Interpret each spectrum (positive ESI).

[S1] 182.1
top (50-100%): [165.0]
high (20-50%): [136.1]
Ion formula probably C9H12NO3+. This scan alone may not settle the call. Retention time: 10.9 min. CE 35.

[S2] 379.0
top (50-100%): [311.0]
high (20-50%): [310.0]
Likely inorganic or metal-containing ion. This scan alone may not settle the call. Retention time: 9.6 min. CE 35.

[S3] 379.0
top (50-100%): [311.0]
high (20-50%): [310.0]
Likely inorganic or metal-containing ion. This scan alone may not settle the call. Retention time: 11.1 min. CE 35.

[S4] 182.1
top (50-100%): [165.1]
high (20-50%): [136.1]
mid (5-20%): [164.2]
Ion formula probably C9H12NO3+. This scan alone may not settle the call. Retention time: 10.8 min. CE 35.

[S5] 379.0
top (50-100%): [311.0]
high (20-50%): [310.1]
Likely inorganic or metal-containing ion. This scan alone may not settle the call. Retention time: 10.4 min. CE 35.

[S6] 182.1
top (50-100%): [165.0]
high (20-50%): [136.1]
Ion formula probably C9H12NO3+. Retention time: 10.8 min. CE 35.

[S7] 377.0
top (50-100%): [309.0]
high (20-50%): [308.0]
Likely inorganic or metal-containing ion. This scan alone may not settle the call. Retention time: 10.4 min. CE 35.

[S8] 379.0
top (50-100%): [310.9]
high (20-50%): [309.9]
Likely inorganic or metal-containing ion. This scan alone may not settle the call. Retention time: 9.6 min. CE 35.

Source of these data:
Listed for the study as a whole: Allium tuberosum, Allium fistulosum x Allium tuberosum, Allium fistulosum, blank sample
MS platform: LTQ-FT (Thermo Fisher Scientific)
Sample: tissue: leaf; cultivar: Nissatonegi; organism: Allium fistulosum
Project: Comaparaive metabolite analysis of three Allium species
